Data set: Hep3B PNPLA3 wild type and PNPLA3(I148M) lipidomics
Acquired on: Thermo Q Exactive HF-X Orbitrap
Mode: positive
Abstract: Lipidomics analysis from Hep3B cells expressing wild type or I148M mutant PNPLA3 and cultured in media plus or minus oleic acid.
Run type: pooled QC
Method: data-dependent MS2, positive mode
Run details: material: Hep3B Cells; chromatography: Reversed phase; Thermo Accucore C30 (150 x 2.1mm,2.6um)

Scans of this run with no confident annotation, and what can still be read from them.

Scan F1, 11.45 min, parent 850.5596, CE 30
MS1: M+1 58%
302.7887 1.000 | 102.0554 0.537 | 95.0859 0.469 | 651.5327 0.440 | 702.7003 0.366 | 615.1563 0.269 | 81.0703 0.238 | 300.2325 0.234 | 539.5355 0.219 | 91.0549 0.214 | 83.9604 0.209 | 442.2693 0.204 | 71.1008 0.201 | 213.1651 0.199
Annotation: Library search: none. No confident formula.

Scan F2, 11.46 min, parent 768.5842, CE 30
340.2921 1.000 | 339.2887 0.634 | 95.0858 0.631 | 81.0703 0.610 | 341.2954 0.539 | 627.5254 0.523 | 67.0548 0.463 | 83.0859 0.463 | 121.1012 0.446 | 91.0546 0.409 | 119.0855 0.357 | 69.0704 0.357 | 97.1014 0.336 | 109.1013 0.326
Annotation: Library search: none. No confident formula. The spectrum may be mixed.

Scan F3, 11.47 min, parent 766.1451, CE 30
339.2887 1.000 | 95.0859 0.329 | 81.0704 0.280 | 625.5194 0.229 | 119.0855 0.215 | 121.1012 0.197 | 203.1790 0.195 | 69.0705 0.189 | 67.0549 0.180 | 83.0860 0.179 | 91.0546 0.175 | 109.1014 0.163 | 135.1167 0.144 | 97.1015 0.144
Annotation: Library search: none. No confident formula. The spectrum may be mixed.

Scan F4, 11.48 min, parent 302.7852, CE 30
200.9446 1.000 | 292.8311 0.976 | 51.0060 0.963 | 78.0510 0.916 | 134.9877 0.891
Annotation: Likely inorganic or metal-containing ion. The spectrum may be mixed.

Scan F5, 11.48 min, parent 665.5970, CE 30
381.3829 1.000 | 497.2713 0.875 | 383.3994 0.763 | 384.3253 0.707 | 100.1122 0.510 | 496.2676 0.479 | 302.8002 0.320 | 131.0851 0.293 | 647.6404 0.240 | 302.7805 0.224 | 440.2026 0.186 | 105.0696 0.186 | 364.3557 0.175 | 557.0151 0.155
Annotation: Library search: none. No confident formula.

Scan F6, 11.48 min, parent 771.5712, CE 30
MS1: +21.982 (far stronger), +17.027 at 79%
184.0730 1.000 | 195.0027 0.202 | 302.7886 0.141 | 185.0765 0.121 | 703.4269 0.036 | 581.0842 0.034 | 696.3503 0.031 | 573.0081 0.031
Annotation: Best ion formula, uncertain: C43H81NO8P+.

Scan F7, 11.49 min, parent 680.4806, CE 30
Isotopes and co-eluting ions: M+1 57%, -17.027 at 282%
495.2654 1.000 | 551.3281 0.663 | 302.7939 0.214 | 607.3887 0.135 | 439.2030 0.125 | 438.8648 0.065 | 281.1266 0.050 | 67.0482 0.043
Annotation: Best ion formula, uncertain: C42H67NO4P+.

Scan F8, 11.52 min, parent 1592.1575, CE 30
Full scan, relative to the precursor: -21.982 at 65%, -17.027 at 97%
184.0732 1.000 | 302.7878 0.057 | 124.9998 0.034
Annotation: Best ion formula, uncertain: C90H165N2O16P2+.
Peak assignments: 184.0732 = C5H15NO4P+

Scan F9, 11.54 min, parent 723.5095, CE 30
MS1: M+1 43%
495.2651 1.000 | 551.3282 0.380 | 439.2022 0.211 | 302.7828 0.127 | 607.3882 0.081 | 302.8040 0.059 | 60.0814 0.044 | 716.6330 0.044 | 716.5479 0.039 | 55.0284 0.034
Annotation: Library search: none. Candidate ion formulas, none certain: C38H77O8P2+ (score 0.15, explains 45%).

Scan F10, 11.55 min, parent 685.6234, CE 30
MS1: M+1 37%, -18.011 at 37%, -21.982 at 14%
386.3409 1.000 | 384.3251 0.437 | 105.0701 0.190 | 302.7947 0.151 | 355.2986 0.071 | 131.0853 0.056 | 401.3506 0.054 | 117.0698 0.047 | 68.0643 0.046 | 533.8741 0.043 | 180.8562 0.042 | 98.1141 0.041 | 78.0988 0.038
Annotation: Best ion formula, uncertain: C44H81N2O3+.

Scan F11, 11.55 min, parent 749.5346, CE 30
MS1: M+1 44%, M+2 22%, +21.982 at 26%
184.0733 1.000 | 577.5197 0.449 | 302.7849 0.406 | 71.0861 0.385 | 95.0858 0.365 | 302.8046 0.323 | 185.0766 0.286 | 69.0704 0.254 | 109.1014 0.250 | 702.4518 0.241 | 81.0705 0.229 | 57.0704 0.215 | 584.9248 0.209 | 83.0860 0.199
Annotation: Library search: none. No confident formula.

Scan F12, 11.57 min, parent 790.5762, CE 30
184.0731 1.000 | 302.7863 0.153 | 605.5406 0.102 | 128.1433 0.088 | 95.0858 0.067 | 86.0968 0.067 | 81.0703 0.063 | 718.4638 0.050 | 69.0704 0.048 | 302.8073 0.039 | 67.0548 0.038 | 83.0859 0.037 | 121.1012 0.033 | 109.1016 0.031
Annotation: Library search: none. No confident formula. The spectrum may be mixed.

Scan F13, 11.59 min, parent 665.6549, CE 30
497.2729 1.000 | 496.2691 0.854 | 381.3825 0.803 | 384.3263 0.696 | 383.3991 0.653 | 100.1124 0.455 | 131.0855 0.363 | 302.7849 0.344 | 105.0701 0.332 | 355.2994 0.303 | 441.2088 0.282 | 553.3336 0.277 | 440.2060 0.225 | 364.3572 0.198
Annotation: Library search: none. No confident formula. The spectrum may be mixed.

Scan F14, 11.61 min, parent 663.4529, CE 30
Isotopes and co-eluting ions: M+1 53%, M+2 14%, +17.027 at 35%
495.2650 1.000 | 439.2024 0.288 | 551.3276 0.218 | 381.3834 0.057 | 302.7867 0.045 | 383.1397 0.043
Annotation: Tentatively Tris(2,4-di-tert-butylphenyl)phosphate, CC(C)(C)c1ccc(OP(=O)(Oc2ccc(C(C)(C)C)cc2C(C)(C)C)Oc2ccc(C(C)(C)C)cc2C(C)(C)C)c(C(C)(C)C)c1 (C42H63O4P, [M+H]+).

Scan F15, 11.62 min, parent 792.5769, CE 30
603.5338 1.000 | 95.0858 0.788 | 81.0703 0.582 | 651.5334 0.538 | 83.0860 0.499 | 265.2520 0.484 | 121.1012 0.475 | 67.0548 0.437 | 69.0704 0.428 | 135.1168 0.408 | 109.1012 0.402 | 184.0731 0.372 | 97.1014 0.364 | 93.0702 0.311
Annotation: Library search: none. No confident formula. The spectrum may be mixed.

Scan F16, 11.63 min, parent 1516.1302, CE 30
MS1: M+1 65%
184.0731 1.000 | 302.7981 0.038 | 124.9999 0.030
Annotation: Likely the lipid PC 34:2 (C42H80NO8P, [2M+H]+). This ion alone may not settle the call.
Peak assignments: 184.0731 = C5H15NO4P+

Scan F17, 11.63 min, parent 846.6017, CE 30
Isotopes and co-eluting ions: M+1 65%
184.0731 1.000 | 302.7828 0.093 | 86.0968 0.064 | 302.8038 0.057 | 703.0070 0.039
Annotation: Best ion formula, uncertain: C49H85NO8P+.
Peak assignments: 86.0968 = C5H12N+; 184.0731 = C5H15NO4P+

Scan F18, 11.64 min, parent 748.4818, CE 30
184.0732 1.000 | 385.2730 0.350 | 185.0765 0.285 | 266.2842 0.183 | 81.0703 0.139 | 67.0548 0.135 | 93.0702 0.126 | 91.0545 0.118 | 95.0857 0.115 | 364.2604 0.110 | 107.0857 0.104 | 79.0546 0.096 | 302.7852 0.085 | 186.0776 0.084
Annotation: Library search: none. No confident formula. The spectrum may be mixed.

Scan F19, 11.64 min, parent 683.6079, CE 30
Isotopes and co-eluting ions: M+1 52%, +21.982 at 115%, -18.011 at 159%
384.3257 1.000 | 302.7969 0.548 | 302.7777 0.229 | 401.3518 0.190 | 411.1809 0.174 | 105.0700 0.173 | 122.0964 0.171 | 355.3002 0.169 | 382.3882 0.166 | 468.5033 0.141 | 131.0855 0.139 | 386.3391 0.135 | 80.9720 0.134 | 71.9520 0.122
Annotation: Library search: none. No confident formula.

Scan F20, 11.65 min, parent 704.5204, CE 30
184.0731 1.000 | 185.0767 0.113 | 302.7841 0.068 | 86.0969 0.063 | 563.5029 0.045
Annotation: Ion C38H75NO8P+, likely [M+H]+ of C38H74NO8P; structure open. Class: Glycerophospholipids. This scan alone may not settle the call. The spectrum may be mixed.
Peak assignments: 86.0969 = C5H12N+; 184.0731 = C5H15NO4P+

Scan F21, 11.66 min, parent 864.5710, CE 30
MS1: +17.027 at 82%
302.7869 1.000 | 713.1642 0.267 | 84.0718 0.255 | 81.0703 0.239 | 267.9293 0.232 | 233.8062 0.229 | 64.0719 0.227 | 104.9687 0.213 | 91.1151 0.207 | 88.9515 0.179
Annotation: Best ion formula, uncertain: C46H84NNaO10P+. This ion alone may not settle the call. Much of the strong signal is not assigned to this ion.

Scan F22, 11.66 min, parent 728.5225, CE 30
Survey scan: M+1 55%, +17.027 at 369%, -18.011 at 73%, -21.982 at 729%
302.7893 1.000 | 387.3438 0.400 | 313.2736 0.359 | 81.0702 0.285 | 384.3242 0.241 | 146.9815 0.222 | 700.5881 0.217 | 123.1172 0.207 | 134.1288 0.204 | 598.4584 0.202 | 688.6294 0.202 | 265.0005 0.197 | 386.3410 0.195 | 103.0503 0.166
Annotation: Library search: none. No confident formula.

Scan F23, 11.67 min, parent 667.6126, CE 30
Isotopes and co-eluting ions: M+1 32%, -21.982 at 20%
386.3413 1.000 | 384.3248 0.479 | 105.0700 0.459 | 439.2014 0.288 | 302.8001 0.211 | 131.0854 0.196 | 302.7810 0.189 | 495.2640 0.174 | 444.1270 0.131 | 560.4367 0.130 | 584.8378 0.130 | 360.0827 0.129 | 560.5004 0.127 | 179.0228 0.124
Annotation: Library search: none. No confident formula.

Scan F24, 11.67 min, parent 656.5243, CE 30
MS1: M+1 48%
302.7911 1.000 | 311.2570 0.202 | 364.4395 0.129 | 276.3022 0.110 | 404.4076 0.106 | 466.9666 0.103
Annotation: Best ion formula, uncertain: C41H70NO5+. Much of the strong signal is not assigned to this ion.

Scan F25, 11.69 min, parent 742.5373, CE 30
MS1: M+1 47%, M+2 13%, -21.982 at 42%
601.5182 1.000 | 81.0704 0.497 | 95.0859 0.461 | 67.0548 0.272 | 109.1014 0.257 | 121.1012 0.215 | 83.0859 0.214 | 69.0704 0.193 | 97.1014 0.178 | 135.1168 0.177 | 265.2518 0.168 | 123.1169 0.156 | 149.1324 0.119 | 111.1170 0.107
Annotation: Ion formula C41H77NO8P+; adduct and structure open. Class: Glycerophospholipids.
Peak assignments: 67.0548 = C5H7+; 69.0704 = C5H9+; 81.0704 = C6H9+; 83.0859 = C6H11+; 95.0859 = C7H11+; 97.1014 = C7H13+; 109.1014 = C8H13+; 111.1170 = C8H15+; 121.1012 = C9H13+; 123.1169 = C9H15+; 135.1168 = C10H15+; 149.1324 = C11H17+

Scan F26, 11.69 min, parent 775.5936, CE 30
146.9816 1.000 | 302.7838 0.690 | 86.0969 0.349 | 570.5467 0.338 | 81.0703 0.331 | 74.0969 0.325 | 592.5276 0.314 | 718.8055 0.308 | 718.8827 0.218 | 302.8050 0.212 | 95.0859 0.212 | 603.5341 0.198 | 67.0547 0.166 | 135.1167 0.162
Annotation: Ion formula C42H84N2O8P+; adduct and structure open. This ion alone may not settle the call. The spectrum may be mixed.

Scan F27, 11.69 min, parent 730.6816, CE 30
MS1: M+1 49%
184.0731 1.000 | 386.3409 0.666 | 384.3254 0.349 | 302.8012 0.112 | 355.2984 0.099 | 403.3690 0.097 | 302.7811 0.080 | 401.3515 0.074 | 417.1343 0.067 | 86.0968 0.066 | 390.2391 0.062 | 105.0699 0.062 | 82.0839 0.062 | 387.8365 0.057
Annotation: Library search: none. Candidate ion formulas, none certain: C44H93NO4P+ (score 0.11, explains 38%).

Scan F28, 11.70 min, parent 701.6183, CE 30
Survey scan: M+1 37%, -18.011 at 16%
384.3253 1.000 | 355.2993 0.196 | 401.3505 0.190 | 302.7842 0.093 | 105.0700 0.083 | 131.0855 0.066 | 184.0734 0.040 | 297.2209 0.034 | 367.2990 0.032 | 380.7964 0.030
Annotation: Best ion formula, uncertain: C44H81N2O4+.
Chance of each structure for C44H80N2O4 [M+H]+: CCCCCCC(O)CCCCCCCCCCC(=O)NCc1cccc(CNC(=O)CCCCCCCCCCC(O)CCCCCC)c1, p=48%; none of these, p=52%
Peak assignments: 105.0700 = C8H9+; 131.0855 = C10H11+; 355.2993 = C25H39O+

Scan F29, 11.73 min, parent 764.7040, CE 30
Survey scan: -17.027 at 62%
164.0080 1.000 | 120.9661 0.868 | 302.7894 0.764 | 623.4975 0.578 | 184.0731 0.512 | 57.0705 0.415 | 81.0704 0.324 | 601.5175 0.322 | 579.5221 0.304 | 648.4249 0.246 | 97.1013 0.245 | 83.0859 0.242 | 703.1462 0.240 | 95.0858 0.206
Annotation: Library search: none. No confident formula.
